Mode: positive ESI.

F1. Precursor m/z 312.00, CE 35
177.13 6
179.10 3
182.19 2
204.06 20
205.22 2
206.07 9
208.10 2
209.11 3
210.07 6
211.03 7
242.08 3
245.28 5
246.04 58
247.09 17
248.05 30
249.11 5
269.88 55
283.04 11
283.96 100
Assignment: Likely inorganic or metal-containing ion. Observed at 148 s.

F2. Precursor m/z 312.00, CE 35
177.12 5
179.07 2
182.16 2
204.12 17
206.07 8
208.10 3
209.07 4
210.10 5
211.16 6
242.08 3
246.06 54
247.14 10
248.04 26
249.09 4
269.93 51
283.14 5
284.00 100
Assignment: Likely inorganic or metal-containing ion. This scan alone may not settle the call. Observed at 63 s.

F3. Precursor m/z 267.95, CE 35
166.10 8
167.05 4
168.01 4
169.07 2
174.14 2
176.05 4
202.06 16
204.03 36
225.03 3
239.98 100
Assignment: Likely inorganic or metal-containing ion. This scan alone may not settle the call. Observed at 132 s.

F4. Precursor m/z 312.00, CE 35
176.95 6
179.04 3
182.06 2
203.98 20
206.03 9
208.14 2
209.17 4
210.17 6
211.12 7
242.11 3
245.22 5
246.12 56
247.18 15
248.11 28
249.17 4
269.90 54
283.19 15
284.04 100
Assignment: Likely inorganic or metal-containing ion. This scan alone may not settle the call. Observed at 306 s.

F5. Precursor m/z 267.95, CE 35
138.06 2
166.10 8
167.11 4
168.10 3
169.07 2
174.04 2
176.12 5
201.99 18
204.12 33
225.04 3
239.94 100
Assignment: Likely inorganic or metal-containing ion. This scan alone may not settle the call. Observed at 299 s.

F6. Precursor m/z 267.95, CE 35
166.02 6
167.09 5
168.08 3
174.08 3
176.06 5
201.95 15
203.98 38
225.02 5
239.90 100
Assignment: Likely inorganic or metal-containing ion. This scan alone may not settle the call. Observed at 176 s.

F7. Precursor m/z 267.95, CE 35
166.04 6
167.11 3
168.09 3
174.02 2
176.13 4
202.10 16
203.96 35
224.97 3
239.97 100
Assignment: Likely inorganic or metal-containing ion. Observed at 32 s.

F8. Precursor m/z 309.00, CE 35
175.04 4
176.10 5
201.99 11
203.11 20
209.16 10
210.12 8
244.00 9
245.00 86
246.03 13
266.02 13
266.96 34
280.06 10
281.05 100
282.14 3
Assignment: Likely siloxane background ion. This scan alone may not settle the call. Observed at 109 s.

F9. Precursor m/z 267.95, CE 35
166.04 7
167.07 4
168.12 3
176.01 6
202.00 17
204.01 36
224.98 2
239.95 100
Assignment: Likely inorganic or metal-containing ion. This scan alone may not settle the call. Observed at 105 s.

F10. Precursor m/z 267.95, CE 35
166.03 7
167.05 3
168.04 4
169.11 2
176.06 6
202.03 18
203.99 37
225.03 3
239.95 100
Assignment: Likely inorganic or metal-containing ion. This scan alone may not settle the call. Observed at 270 s.

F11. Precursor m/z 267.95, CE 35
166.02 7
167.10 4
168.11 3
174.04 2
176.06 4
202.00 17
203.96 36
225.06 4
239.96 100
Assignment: Likely inorganic or metal-containing ion. This scan alone may not settle the call. Observed at 231 s.

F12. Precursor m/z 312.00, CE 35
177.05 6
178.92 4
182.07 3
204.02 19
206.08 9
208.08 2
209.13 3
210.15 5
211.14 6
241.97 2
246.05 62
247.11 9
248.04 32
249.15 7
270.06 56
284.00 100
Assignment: Likely inorganic or metal-containing ion. This scan alone may not settle the call. Observed at 110 s.

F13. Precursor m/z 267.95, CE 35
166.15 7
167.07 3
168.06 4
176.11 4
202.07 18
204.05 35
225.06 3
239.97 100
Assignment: Likely inorganic or metal-containing ion. This scan alone may not settle the call. Observed at 63 s.

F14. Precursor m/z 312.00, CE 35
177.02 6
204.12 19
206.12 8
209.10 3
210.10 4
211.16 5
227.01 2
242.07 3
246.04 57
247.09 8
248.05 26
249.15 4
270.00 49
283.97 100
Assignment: Likely inorganic or metal-containing ion. This scan alone may not settle the call. Observed at 30 s.

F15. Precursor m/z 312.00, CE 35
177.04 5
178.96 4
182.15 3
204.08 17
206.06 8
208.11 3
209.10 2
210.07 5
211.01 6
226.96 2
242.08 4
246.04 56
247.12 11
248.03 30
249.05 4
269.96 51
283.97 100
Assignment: Likely inorganic or metal-containing ion. Observed at 270 s.

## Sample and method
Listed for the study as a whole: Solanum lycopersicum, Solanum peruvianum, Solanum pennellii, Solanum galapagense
MS platform: LTQ-FT (Thermo Fisher Scientific)
This injection: organism: Solanum lycopersicum; tissue: fruit; cultivar: Furikoma
Project: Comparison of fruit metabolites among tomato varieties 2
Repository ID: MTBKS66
